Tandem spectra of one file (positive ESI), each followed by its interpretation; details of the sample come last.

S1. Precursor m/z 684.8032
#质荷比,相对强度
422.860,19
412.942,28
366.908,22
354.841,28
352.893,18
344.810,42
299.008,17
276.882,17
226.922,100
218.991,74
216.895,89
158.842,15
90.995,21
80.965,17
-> Likely inorganic or metal-containing ion. Retention 412 s.

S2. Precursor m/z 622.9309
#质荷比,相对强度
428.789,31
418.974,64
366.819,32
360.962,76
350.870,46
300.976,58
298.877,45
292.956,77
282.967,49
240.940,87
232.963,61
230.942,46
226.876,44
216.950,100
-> Likely inorganic or metal-containing ion. Retention 410 s.

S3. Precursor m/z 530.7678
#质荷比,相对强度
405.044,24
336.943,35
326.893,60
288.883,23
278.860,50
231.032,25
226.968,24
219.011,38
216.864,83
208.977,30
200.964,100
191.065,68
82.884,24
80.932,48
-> Likely inorganic or metal-containing ion. Retention 410 s.

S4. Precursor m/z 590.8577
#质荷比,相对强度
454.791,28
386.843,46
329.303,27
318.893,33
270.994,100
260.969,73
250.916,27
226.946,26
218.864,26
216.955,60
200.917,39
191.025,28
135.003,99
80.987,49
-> Likely inorganic or metal-containing ion. Retention 407 s.

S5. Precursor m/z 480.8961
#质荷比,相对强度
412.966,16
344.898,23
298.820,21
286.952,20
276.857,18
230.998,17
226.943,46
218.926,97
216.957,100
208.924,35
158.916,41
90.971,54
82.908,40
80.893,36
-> Likely inorganic or metal-containing ion. Retention 406 s.

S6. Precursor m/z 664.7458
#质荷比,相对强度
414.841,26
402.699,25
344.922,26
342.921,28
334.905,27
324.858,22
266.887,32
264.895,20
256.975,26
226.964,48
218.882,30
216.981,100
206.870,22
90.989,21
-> Likely inorganic or metal-containing ion. Retention 408 s.

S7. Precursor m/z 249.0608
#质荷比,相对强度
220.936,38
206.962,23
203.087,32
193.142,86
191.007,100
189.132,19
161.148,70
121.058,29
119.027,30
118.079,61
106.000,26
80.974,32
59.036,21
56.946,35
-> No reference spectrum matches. Formula: undetermined. Retention 411 s.

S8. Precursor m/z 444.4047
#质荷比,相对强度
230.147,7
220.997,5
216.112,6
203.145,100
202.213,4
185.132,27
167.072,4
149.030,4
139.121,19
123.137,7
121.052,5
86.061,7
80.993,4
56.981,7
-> Ion formula C26H54NO4+; adduct and structure open. This scan alone may not settle the call. Retention 412 s.

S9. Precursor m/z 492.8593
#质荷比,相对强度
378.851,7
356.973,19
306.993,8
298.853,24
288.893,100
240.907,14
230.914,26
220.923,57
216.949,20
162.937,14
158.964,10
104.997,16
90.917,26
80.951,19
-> Likely inorganic or metal-containing ion. Retention 407 s.

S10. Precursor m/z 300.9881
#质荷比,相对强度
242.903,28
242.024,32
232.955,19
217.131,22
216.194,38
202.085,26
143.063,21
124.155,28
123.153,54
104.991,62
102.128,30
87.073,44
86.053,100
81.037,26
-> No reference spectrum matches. Formula: undetermined. Retention 407 s.

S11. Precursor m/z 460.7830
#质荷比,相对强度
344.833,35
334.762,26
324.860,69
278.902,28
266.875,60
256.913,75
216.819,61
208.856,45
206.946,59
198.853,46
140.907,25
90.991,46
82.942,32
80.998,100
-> Likely inorganic or metal-containing ion. Retention 412 s.

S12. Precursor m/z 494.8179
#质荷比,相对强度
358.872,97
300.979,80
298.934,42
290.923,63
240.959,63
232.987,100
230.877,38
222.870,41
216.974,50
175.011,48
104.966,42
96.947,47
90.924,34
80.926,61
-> Likely inorganic or metal-containing ion. Retention 407 s.

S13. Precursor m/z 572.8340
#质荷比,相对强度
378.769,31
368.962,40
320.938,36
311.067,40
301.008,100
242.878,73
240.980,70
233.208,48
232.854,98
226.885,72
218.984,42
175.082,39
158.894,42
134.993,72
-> Likely inorganic or metal-containing ion. Retention 412 s.

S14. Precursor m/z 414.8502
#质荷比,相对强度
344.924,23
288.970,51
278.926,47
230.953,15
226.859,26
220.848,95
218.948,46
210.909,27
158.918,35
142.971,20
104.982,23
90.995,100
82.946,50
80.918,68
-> Likely inorganic or metal-containing ion. Retention 408 s.

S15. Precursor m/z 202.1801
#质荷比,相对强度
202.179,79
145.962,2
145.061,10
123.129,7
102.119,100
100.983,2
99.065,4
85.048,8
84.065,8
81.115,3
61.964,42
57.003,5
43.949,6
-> Best ion formula, uncertain: C11H24NO2+. Some main peaks are unassigned, so the spectrum may be mixed. Retention 413 s.

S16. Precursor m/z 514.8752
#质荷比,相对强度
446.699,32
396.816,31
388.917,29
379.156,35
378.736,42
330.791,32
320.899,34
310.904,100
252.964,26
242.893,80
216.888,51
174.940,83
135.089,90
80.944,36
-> Likely inorganic or metal-containing ion. Retention 409 s.

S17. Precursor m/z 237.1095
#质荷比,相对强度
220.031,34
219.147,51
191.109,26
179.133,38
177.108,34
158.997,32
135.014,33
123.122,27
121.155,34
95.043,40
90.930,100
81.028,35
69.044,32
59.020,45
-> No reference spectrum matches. Formula: undetermined. Retention 408 s.

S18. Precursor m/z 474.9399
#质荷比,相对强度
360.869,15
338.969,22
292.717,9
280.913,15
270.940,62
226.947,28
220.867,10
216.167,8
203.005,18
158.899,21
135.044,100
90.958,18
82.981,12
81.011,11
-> Likely inorganic or metal-containing ion. This scan alone may not settle the call. Retention 409 s.

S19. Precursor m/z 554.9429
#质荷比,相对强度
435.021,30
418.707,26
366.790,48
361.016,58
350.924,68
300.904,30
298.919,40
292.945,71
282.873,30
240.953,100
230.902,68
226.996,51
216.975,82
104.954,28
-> Likely inorganic or metal-containing ion. Retention 413 s.

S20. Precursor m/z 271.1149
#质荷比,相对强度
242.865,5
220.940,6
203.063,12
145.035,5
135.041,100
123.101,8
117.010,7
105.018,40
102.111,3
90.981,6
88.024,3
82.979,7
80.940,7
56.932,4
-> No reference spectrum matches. Formula: undetermined. Retention 413 s.

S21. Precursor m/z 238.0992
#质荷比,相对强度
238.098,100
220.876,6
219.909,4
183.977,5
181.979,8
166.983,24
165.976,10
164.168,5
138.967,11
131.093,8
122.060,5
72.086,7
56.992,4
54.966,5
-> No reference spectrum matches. Formula: undetermined. Retention 406 s.

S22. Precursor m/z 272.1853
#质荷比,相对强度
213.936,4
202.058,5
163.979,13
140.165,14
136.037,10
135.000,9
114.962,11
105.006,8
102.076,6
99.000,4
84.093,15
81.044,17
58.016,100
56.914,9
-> Ion formula C14H26NO4+; adduct and structure open. This scan alone may not settle the call. Some main peaks are unassigned, so the spectrum may be mixed. Retention 412 s.

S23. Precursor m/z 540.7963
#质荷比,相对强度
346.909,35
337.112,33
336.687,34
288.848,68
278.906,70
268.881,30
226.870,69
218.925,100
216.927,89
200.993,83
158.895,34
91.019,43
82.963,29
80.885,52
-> Likely inorganic or metal-containing ion. Retention 406 s.

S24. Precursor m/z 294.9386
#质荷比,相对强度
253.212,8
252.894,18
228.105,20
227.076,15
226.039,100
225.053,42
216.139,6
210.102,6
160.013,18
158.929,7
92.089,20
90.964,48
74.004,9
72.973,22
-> Likely salt cluster ion: C4O4F6Na3+. This scan alone may not settle the call. Retention 412 s.

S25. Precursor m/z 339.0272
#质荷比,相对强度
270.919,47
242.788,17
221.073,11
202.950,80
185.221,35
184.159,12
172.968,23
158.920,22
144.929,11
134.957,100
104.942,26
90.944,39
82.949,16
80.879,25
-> Likely inorganic or metal-containing ion. Retention 412 s.

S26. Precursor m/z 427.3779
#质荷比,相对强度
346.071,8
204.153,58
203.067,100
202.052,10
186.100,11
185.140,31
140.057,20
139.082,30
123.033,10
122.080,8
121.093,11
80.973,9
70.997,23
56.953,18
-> Ion formula C26H51O4+; adduct and structure open. This scan alone may not settle the call. Some main peaks are unassigned, so the spectrum may be mixed. Retention 408 s.

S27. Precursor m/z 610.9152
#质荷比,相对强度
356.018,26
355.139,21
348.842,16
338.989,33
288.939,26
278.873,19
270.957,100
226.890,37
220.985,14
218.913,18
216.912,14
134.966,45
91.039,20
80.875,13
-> Likely inorganic or metal-containing ion. Retention 408 s.

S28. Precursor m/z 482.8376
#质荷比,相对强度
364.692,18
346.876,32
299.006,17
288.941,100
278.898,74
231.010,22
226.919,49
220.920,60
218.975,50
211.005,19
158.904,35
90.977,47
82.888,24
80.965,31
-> Likely inorganic or metal-containing ion. Retention 409 s.

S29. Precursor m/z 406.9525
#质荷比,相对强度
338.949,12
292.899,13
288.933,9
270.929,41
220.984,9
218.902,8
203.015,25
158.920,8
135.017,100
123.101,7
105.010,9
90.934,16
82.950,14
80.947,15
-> Likely inorganic or metal-containing ion. Retention 409 s.

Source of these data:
Sample origin: Homo sapiens
Instrument: Orbitrap Eclipse
Run details: method: MS/MS in quadrupole linear ion trap; material: plasma (NIST SRM 1950 reference material)
Dataset: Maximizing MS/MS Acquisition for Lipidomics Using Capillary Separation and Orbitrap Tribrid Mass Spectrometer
Tags: lipidomics, nanoLC, tribrid instrument
MassIVE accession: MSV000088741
